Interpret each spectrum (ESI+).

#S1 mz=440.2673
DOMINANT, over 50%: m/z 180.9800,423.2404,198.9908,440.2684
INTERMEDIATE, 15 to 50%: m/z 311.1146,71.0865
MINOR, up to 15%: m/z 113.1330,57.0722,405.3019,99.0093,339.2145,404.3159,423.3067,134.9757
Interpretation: Likely Docusate, CCCCC(CC)COC(=O)CC(C(=O)OCC(CC)CCCC)S(=O)(=O)O (C20H38O7S, [M+NH4]+). Class: Fatty Acyls. Confidence 0.76. Eluted at 0.9 min.
Peak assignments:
  440.2684 precursor
  423.2404 C20H39O7S+ (loss of NH3)
  311.1146 C12H23O7S+
  198.9908 C4H7O7S+
  180.9800 C4H5O6S+
  134.9757 C3H3O4S+
  113.1330 C8H17+ (piece *CC(CC)CCCC)
  71.0865 C5H11+
Candidates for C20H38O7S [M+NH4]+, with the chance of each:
  76% Docusate, CCCCC(CC)COC(=O)CC(C(=O)OCC(CC)CCCC)S(=O)(=O)O
  4% 1,4-dioctoxy-1,4-dioxobutane-2-sulfonic acid, CCCCCCCCOC(=O)CC(C(=O)OCCCCCCCC)S(=O)(=O)O
  20% something else

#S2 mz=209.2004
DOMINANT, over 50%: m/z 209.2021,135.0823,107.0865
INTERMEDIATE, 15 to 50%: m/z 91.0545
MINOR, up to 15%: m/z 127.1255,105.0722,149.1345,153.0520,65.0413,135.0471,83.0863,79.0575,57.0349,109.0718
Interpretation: Ion formula probably C13H25N2+. This spectrum alone may not be enough to confirm it. Eluted at 0.5 min.

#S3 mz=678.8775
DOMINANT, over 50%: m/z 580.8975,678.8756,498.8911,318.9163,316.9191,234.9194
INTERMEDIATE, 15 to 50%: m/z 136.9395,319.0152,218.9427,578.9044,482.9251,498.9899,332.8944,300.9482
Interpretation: Likely inorganic or metal-containing ion. Confidence 0.80. Eluted at 0.4 min.

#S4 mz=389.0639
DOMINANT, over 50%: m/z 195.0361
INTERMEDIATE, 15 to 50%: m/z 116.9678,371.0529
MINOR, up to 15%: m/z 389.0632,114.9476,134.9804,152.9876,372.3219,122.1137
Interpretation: Possibly a dimer of the ion at 195.0361. Eluted at 1.1 min.

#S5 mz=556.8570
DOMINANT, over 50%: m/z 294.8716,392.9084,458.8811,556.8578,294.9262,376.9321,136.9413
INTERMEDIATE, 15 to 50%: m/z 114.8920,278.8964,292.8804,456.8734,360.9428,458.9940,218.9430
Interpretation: Likely inorganic or metal-containing ion. Confidence 0.80. Eluted at 0.4 min.

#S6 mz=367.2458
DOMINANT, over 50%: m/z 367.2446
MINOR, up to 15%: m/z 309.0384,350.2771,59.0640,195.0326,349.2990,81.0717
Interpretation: Ion formula probably C19H36NaO5+. This ion alone may not settle the call. Eluted at 1.1 min.

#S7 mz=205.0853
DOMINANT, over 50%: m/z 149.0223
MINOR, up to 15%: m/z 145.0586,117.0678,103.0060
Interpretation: Ion formula C12H13O3+; adduct and structure open. A better scan would help confirm this. Eluted at 1.2 min.

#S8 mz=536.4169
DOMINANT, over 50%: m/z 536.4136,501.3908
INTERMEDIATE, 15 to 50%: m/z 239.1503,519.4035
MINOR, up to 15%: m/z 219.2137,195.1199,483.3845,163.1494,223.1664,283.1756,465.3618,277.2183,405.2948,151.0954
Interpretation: By mass alone: 163.1494 C12H19+. Eluted at 1.1 min.

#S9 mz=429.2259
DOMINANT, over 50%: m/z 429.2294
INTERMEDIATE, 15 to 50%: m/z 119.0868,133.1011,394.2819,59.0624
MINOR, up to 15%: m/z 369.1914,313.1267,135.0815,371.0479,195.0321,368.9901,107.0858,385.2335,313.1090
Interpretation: Ion formula probably C25H33O6+. Confidence 0.80. Eluted at 0.9 min.
Peak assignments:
  429.2294 precursor
  313.1090 C18H17O5+
  135.0815 C9H11O+
  133.1011 C10H13+
  119.0868 C9H11+
  107.0858 C8H11+

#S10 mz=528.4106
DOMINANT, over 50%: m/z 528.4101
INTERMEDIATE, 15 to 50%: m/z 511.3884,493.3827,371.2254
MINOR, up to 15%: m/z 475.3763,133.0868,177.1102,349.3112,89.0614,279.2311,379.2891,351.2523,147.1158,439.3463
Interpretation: Ion formula probably C26H58NO9+. A better scan would help confirm this. Eluted at 1.1 min.

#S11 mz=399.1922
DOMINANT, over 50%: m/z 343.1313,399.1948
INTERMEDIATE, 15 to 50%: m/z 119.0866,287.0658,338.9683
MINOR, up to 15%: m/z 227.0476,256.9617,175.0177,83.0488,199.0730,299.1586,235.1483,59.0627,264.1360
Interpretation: Losses from the precursor: C4H8 to 343.1313. By mass alone: 119.0866 C9H11+. Eluted at 1.0 min.

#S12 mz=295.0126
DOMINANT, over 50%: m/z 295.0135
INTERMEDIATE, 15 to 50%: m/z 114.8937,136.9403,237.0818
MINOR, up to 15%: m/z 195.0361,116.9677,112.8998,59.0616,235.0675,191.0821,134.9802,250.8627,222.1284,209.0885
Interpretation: Likely inorganic or metal-containing ion. Confidence 0.80. Eluted at 0.5 min.

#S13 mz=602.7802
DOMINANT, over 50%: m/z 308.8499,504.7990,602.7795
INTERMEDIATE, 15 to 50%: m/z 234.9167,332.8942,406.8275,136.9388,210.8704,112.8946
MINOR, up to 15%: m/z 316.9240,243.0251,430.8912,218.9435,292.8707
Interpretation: Likely inorganic or metal-containing ion. Confidence 0.80. Eluted at 0.4 min.

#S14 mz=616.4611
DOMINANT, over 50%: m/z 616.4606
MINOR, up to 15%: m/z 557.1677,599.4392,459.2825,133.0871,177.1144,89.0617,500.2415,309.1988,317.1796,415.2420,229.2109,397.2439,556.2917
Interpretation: Ion formula C30H66NO11+; adduct and structure open. Class: Organooxygen compounds. A better scan would help confirm this. Confidence 0.96. Eluted at 1.1 min.
Peak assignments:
  616.4606 precursor
  599.4392 C30H63O11+ (loss of NH3)
  459.2825 C20H43O11+
  177.1144 C11H15NO+•
  133.0871 C6H13O3+

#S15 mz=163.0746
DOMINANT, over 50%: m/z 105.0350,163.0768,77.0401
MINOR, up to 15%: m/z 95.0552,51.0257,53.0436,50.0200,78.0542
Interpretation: Ion formula probably C10H11O2+. This spectrum alone may not be enough to confirm it. Much of the strong signal is not assigned to this ion. Eluted at 1.0 min.

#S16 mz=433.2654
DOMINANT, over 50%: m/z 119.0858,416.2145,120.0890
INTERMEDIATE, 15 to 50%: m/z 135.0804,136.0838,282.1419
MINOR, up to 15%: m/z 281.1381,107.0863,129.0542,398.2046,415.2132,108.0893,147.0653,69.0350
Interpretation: By mass alone: 119.0858 C9H11+, 107.0863 C8H11+. Eluted at 0.7 min.

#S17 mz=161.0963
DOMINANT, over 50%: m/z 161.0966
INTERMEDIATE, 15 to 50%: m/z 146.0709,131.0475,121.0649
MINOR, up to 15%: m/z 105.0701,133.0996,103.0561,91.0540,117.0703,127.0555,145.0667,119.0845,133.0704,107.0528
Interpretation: Ion formula C11H13O+; adduct and structure open. Possibly formed in the source. Eluted at 1.1 min.

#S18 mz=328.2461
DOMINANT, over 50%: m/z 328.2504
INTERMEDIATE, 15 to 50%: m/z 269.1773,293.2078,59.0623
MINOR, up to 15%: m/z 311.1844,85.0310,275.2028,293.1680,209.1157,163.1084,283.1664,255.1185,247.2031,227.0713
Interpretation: Ion formula C18H34NO4+; adduct and structure open. A better scan would help confirm this. Eluted at 0.6 min.

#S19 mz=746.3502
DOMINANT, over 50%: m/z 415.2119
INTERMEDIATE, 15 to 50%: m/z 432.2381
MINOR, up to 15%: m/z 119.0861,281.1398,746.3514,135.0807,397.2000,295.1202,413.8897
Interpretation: Formula candidates: C42H52NO11+ (96% of fragment height). By mass alone: 119.0861 C9H11+. Eluted at 0.7 min.

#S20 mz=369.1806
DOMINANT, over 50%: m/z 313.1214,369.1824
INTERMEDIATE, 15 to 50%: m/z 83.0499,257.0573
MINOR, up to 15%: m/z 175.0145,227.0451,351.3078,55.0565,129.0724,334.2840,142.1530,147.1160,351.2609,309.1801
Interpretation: Losses from the precursor: C4H8 to 313.1214. By mass alone: 83.0499 C5H7O+. Eluted at 0.9 min.

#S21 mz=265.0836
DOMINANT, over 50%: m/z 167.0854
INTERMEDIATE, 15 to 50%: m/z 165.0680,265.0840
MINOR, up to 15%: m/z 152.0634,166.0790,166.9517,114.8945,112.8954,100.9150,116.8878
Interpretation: Formula candidates: C17H13O3+ (54% of fragment height). Eluted at 0.4 min.

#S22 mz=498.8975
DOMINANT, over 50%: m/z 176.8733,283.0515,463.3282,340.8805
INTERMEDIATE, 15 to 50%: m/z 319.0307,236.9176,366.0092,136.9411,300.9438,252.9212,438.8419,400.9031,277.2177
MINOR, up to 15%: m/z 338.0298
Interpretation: Likely inorganic or metal-containing ion. A better scan would help confirm this. Confidence 0.74. Eluted at 0.5 min.

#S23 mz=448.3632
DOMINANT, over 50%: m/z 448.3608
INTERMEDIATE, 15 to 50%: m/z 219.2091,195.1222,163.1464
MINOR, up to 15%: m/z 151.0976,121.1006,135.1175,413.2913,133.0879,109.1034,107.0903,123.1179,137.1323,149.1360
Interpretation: By mass alone: 137.1323 C10H17+, 135.1175 C10H15+, 123.1179 C9H15+. Eluted at 1.2 min.

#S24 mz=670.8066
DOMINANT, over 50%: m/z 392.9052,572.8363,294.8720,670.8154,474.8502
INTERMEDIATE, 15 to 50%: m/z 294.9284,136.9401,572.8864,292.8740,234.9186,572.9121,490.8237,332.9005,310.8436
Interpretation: Likely inorganic or metal-containing ion. Confidence 0.80. Eluted at 0.4 min.

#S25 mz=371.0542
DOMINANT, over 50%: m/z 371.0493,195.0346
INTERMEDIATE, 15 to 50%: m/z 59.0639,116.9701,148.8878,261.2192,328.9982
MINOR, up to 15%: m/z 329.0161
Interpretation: Likely metal adduct ion. A better scan would help confirm this. Confidence 0.73. Eluted at 1.2 min.

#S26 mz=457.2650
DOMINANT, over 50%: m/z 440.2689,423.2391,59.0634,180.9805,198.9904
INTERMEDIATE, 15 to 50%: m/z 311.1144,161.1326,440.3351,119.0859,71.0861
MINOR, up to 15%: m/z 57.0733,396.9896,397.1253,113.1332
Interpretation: By mass alone: 161.1326 C12H17+, 119.0859 C9H11+, 113.1332 C8H17+, 71.0861 C5H11+. Eluted at 1.0 min.

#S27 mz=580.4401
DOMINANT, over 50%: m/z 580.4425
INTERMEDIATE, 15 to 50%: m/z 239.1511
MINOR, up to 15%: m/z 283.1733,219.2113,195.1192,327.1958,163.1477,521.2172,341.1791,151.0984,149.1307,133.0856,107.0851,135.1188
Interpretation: Not annotated. Eluted at 1.1 min.

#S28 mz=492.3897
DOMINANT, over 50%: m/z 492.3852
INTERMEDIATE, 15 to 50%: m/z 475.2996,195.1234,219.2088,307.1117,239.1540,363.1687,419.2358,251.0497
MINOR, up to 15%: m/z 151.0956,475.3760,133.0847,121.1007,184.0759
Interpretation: Unknown. Eluted at 1.1 min.

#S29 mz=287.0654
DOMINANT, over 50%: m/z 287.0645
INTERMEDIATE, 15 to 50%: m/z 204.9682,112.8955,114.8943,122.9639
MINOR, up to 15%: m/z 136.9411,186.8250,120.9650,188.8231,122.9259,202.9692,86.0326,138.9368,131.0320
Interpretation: Likely inorganic or metal-containing ion. Confidence 0.80. Eluted at 0.4 min.

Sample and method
Organism: Homo sapiens
Run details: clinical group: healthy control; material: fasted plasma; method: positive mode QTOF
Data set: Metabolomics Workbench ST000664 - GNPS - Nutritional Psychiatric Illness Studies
